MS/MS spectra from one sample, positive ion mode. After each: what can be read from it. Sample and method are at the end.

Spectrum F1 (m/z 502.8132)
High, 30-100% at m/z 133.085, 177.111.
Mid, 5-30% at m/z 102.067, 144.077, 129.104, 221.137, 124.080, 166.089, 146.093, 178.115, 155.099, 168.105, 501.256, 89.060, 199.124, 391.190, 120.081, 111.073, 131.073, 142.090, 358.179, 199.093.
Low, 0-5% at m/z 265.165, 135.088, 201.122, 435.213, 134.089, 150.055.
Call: Low-mass fragments fit 120.081 C8H10N+, 89.060 C4H9O2+. Eluted at 285 s.

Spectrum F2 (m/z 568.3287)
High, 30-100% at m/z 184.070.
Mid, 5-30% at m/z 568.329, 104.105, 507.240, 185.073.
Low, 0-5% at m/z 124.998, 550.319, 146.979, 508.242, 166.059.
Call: Ion formula probably C28H50NNaO7P+. What was isolated is the M+2 isotope of that ion. (p = 0.56). Eluted at 512 s.

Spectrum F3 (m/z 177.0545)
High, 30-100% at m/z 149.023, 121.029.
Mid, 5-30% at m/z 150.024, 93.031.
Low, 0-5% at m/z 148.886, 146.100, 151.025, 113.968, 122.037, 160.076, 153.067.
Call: Mass differences fit C2H4 to 149.023. The ion is C10H9O3+. This scan alone may not settle the call. (p = 0.98). Eluted at 436 s.
Ranked candidates for C10H10O4 [M+H-H2O]+: 0.32 Monoethyl phthalate, CCOC(=O)c1ccccc1C(=O)O; 0.68 other

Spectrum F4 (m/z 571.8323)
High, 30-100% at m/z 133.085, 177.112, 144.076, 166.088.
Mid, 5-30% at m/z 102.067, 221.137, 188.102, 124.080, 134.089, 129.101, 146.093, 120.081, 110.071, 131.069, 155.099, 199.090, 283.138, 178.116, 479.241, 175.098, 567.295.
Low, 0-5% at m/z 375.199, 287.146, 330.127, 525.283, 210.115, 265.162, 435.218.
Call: Low-mass fragments fit 144.076 C5H10N3O2+, 120.081 C8H10N+. Eluted at 296 s.

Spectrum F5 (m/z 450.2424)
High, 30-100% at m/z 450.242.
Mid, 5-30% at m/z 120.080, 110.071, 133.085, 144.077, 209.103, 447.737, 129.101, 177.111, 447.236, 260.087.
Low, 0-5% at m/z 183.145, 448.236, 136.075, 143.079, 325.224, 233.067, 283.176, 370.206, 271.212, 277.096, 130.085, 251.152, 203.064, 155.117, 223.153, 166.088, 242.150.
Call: Low-mass fragments fit 120.080 C8H10N+. Possible markers: 120.080 (phenylalanine immonium). Eluted at 272 s.

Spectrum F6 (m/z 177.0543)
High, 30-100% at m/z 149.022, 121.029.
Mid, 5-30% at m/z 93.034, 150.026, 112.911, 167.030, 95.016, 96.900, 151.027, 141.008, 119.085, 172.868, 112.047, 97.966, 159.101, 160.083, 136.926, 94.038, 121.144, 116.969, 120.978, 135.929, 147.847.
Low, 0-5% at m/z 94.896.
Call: The ion is C10H9O3+. This scan alone may not settle the call. Much of the strong signal is not assigned to this ion. Eluted at 469 s.

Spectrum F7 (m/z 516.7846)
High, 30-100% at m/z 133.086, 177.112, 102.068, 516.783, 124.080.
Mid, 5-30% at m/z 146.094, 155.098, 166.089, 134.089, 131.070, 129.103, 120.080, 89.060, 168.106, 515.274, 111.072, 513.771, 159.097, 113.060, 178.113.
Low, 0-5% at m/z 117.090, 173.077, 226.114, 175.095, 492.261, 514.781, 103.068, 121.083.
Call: Low-mass fragments fit 129.103 C6H13N2O+, 89.060 C4H9O2+. Eluted at 288 s.

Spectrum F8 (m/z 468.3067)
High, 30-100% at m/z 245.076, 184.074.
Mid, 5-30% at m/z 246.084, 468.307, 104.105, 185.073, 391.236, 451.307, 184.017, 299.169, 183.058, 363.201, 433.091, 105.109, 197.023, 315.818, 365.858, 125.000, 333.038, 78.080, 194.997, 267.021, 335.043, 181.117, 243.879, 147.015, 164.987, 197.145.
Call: The ion is C22H47NO7P+. This scan alone may not settle the call. Much of the strong signal is not assigned to this ion. Eluted at 486 s.

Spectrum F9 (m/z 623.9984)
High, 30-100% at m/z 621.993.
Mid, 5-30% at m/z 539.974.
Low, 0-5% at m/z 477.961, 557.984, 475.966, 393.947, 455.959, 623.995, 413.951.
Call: Likely inorganic or metal-containing ion. (p = 0.80). Eluted at 400 s.

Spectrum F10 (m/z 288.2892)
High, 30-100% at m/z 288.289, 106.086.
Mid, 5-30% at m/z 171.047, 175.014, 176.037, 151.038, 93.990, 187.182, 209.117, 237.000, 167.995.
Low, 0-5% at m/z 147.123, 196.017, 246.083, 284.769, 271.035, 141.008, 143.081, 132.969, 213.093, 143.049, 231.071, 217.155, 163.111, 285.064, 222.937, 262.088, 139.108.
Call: The ion is C17H38NO2+. Eluted at 436 s.

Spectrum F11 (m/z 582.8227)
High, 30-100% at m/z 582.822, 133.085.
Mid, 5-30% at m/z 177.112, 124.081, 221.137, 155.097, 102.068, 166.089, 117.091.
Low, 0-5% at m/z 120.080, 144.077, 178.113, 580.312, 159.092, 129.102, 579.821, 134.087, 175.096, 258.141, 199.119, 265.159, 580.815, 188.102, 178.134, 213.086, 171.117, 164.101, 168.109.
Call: Low-mass fragments fit 171.117 C13H15+, 120.080 C8H10N+. Eluted at 298 s.

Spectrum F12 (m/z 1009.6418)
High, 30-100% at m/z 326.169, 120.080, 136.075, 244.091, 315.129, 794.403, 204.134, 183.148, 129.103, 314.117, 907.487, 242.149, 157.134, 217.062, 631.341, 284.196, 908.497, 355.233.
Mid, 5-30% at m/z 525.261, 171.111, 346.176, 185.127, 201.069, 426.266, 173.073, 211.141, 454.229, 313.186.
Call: Low-mass fragments fit 129.103 C6H13N2O+, 120.080 C8H10N+. Possible markers: 120.080 (phenylalanine immonium). Eluted at 452 s.

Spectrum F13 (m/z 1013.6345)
High, 30-100% at m/z 518.311, 459.239, 104.105.
Mid, 5-30% at m/z 519.315, 1013.635, 496.329, 520.325, 460.242, 184.069.
Low, 0-5% at m/z 521.329, 510.346, 497.333, 515.304, 762.962.
Call: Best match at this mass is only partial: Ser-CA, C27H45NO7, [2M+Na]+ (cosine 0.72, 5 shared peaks). Eluted at 521 s.

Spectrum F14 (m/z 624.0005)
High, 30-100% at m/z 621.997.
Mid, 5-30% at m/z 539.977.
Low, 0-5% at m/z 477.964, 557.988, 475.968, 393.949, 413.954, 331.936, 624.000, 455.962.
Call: Likely inorganic or metal-containing ion. (p = 0.80). Eluted at 414 s.

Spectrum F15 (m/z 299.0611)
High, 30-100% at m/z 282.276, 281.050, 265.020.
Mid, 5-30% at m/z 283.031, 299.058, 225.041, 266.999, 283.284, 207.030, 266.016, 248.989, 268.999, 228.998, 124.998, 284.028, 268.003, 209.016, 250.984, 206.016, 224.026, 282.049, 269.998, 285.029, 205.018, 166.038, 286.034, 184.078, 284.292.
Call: Mass differences fit H2O to 281.050. Eluted at 504 s.

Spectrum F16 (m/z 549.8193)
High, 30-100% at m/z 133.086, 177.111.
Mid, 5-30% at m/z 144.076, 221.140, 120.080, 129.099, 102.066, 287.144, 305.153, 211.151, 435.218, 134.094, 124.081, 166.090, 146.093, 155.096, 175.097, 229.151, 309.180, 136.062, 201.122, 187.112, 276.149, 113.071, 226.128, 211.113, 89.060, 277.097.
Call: Low-mass fragments fit 113.071 C5H9N2O+, 89.060 C4H9O2+. Eluted at 294 s.

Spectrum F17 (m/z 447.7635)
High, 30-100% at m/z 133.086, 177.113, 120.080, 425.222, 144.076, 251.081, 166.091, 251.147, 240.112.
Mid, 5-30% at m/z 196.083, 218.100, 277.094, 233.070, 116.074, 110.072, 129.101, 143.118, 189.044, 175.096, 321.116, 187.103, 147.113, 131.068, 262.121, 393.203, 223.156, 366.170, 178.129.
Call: Low-mass fragments fit 143.118 C7H15N2O+, 120.080 C8H10N+. Possible markers: 120.080 (phenylalanine immonium). Eluted at 273 s.

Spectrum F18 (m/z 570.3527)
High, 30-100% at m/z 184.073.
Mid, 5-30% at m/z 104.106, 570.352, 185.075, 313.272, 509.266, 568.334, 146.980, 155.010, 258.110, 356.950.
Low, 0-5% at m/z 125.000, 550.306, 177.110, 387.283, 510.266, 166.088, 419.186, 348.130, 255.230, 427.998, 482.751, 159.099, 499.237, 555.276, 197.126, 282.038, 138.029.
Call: Assigned ions: 184.073 C5H15NO4P+, 104.106 C5H14NO+. A weak lead: LPC 22:5, C30H52NO7P, [M+H]+. (p = 0.59). Eluted at 525 s.

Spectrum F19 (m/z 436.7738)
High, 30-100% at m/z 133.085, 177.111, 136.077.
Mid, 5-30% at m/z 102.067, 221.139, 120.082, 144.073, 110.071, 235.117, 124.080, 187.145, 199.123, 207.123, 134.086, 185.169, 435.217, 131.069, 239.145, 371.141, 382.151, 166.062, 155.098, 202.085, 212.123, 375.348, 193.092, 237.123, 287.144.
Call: Low-mass fragments fit 120.082 C8H10N+. Possible markers: 120.082 (phenylalanine immonium). Eluted at 272 s.

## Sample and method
Source: Homo sapiens
Mass spectrometer: maXis
Material: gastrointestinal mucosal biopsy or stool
Method: aqueous extract, maXis
Dataset: Human dataset
Tags: Human, Gastrointestinal tract
